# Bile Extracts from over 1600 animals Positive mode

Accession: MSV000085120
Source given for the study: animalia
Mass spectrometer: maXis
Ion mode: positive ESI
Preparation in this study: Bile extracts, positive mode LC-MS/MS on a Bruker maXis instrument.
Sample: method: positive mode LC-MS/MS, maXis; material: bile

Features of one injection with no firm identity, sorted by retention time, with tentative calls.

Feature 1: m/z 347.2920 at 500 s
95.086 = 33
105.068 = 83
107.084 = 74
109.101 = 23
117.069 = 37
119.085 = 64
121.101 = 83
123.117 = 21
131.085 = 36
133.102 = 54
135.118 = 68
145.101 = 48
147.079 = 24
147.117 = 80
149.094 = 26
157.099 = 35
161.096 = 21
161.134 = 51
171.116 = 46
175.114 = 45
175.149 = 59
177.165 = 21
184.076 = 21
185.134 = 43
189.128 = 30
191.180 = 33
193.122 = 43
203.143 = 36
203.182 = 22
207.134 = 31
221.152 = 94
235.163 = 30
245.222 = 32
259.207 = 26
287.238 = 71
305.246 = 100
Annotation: A weak lead: FA 20:4 ester of isopropanol, C23H38O2, [M+H]+. Confidence 0.50.
Fragment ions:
  95.086 C7H11+
  107.084 C8H11+
  109.101 C8H13+
  117.069 C9H9+
  119.085 C9H11+
  121.101 C9H13+
  123.117 C9H15+
  131.085 C10H11+
  133.102 C10H13+
  135.118 C10H15+
  145.101 C11H13+
  147.079 C10H11O+
  147.117 C11H15+
  161.096 C11H13O+ (loss of C12H26O)
  171.116 C13H15+ (loss of C10H24O2)
  175.149 C13H19+ (loss of C10H20O2)
  177.165 C13H21+ (loss of C10H18O2)
  185.134 C14H17+ (loss of C9H22O2)
  189.128 C13H17O+ (loss of C10H22O)
  191.180 C14H23+ (loss of C9H16O2)
  193.122 C12H17O2+ (loss of C11H22)
  203.143 C14H19O+ (loss of C9H20O)
  221.152 C14H21O2+ (loss of C9H18)
  259.207 C18H27O+ (loss of C5H12O)
  287.238 C20H31O+ (loss of C3H8O)
  305.246 C20H33O2+ (loss of C3H6)

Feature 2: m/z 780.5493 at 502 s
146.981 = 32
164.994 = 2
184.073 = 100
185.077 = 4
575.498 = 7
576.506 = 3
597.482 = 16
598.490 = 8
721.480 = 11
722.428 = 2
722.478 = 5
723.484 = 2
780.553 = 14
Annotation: Tentative composition C42H80NNaO8P+. Class: Glycerophospholipids. Confidence 0.62.
Fragment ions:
  146.981 C2H5NaO4P+
  721.480 C39H71NaO8P+ (loss of C3H9N)
  722.478 C38H70NNaO8P+ (loss of C4H10)
  780.553 precursor

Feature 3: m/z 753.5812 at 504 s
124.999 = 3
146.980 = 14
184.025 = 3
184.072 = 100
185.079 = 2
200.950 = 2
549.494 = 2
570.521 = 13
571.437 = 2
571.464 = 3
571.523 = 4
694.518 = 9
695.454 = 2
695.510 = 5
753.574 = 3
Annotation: Tentative composition C41H83N2NaO6P+. Class: Sphingolipids. Confidence 0.81.
Fragment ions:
  694.518 C38H74NNaO6P+ (loss of C3H9N)
  695.510 C37H73N2NaO6P+ (loss of C4H10)

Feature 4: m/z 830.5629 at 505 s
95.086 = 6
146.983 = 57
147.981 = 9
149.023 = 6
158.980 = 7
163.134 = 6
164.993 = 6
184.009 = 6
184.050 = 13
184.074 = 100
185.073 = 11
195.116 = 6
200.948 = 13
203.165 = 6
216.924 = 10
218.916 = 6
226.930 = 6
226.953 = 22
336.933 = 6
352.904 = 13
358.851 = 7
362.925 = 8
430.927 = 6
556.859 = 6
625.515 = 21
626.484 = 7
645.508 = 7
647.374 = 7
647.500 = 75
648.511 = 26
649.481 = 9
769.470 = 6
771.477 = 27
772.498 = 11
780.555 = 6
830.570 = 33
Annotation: The ion is C46H82NNaO8P+. Class: Glycerophospholipids. A better scan would help confirm this. Confidence 0.91.
Fragment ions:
  95.086 C7H11+
  146.983 C4H4O4P+
  149.023 C8H5O3+
  195.116 C15H15+
  203.165 C11H23O3+
  830.570 precursor

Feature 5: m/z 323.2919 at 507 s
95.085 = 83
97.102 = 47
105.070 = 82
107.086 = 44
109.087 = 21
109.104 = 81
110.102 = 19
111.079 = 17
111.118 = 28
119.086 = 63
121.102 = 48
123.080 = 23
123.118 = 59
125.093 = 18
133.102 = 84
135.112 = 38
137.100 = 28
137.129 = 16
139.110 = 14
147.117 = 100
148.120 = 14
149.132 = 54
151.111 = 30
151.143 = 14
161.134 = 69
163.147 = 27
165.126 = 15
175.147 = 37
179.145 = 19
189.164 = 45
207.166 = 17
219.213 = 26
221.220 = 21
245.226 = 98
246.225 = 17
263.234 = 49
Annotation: The ion is C21H39O2+. A better scan would help confirm this. Confidence 0.92.
Fragment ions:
  95.085 C7H11+
  97.102 C7H13+
  105.070 C8H9+
  107.086 C8H11+
  119.086 C9H11+
  121.102 C9H13+
  123.080 C8H11O+
  123.118 C9H15+
  133.102 C10H13+ (loss of C11H26O2)
  147.117 C11H15+ (loss of C10H24O2)
  149.132 C11H17+ (loss of C10H22O2)
  151.111 C10H15O+ (loss of C11H24O)
  163.147 C12H19+ (loss of C9H20O2)
  165.126 C11H17O+ (loss of C10H22O)
  175.147 C13H19+ (loss of C8H20O2)
  245.226 C18H29+ (loss of C3H10O2)

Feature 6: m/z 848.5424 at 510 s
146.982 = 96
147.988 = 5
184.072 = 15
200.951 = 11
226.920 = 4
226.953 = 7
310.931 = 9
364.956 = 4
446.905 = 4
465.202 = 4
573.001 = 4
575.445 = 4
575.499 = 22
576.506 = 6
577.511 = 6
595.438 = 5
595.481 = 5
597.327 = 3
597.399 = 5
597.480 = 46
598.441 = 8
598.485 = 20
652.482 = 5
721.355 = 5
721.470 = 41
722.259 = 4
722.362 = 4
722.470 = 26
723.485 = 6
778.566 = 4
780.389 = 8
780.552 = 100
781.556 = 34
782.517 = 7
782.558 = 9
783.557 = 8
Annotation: Tentative composition C45H80NNaO10P+. Another ion of the same compound would help confirm this. Confidence 0.72.
Fragment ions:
  146.982 C2H5NaO4P+
  226.920 CHNaO10P+
  783.557 C44H80O9P+ (loss of CNNaO)

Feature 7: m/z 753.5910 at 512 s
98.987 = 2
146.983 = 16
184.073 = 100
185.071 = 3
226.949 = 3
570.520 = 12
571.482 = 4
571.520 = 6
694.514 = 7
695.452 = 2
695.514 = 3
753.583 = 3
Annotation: Tentative composition C41H83N2NaO6P+. Class: Sphingolipids. Confidence 0.81.
Fragment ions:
  694.514 C38H74NNaO6P+ (loss of C3H9N)
  753.583 precursor

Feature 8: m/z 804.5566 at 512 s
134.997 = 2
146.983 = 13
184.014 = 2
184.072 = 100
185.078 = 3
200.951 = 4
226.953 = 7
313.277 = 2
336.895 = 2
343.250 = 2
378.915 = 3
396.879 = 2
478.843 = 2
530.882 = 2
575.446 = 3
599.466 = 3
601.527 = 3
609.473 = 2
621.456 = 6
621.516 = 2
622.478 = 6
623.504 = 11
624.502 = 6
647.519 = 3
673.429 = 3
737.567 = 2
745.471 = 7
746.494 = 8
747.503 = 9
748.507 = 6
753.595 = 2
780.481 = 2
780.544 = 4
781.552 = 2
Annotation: Probably PC 38:7, C46H78NO8P, as [M+H]+. A better scan would help confirm this. Confidence 0.77.
Fragment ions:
  146.983 C4H4O4P+
  184.072 C5H15NO4P+
  621.456 C40H61O5+ (loss of C6H18NO3P)

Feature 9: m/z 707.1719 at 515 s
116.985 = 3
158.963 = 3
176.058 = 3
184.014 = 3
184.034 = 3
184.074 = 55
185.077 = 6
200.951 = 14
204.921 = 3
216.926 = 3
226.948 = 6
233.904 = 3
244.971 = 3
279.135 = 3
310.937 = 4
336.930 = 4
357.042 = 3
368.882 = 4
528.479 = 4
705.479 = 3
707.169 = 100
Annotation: Likely siloxane background ion. A better scan would help confirm this. Confidence 0.93.

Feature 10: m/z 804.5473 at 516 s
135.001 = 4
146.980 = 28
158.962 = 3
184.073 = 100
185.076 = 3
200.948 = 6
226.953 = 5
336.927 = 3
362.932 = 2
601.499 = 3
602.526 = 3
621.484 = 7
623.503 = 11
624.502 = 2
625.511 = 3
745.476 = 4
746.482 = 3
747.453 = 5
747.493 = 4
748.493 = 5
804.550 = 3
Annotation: Likely formula C46H78NO8P ([M+H]+, ion C46H79NO8P+). Class: Glycerophospholipids. A better scan would help confirm this. Confidence 0.77.
Fragment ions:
  184.073 C5H15NO4P+
  747.493 C43H72O8P+ (loss of C3H7N)
  748.493 C42H71NO8P+ (loss of C4H8)
  804.550 precursor

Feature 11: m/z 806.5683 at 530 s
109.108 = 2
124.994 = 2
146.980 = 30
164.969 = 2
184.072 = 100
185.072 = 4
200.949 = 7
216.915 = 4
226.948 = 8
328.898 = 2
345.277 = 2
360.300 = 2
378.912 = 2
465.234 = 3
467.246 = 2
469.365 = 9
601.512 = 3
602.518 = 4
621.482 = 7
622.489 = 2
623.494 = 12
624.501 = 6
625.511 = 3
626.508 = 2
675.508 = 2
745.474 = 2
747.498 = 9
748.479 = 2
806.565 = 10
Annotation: Likely formula C46H80NO8P ([M+H]+, ion C46H81NO8P+). Confidence 0.90.
Fragment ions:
  184.072 C5H15NO4P+
  747.498 C43H72O8P+ (loss of C3H9N)
  806.565 precursor

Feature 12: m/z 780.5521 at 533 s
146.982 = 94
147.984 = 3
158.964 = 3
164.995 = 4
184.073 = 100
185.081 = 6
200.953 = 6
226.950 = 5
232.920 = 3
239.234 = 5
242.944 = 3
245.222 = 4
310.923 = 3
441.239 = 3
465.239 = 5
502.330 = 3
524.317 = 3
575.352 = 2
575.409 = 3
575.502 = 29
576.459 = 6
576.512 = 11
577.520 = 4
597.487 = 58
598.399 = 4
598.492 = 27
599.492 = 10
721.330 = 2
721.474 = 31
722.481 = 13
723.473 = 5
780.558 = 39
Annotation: Tentative composition C44H79NO8P+. Confidence 0.58.
Fragment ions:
  164.995 C4H6O5P+
  184.073 C5H15NO4P+
  185.081 C9H13O4+
  465.239 C25H38O6P+
  575.502 C37H67O4+
  576.459 C35H62NO5+
  721.474 C41H70O8P+ (loss of C3H9N)
  722.481 C40H69NO8P+ (loss of C4H10)
  780.558 precursor

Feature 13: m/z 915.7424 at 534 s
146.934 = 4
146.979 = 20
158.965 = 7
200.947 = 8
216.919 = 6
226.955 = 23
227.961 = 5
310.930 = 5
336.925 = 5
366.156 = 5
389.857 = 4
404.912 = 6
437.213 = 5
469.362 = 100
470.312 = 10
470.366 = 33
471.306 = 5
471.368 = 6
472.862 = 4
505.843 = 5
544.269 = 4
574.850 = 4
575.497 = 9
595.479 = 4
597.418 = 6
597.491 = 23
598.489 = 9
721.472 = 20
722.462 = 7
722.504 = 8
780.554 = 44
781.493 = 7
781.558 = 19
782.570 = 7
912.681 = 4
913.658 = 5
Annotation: Tentative composition C58H100NaO6+. A better scan would help confirm this. Some main peaks are unassigned, so the spectrum may be mixed.

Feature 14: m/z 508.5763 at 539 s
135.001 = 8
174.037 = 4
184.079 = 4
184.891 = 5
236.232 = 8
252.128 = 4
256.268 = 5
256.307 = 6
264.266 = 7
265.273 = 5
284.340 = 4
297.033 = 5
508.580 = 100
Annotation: Tentative composition C35H74N+. A better scan would help confirm this.

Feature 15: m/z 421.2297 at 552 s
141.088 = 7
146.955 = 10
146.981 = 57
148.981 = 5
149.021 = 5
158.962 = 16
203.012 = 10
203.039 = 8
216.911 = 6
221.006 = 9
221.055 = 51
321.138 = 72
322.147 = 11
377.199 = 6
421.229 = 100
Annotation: Likely formula C18H39O7P ([M+Na]+, ion C18H39NaO7P+).

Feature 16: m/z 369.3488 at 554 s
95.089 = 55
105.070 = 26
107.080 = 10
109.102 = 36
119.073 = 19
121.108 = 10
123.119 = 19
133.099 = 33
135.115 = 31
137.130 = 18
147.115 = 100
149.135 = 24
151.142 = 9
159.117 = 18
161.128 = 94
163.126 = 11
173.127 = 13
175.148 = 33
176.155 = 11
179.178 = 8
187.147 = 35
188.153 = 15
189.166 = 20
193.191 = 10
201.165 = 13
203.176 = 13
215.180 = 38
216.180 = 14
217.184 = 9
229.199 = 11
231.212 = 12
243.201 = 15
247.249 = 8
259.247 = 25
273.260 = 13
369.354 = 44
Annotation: Tentative composition C27H45+. Some main peaks are unassigned, so the spectrum may be mixed.
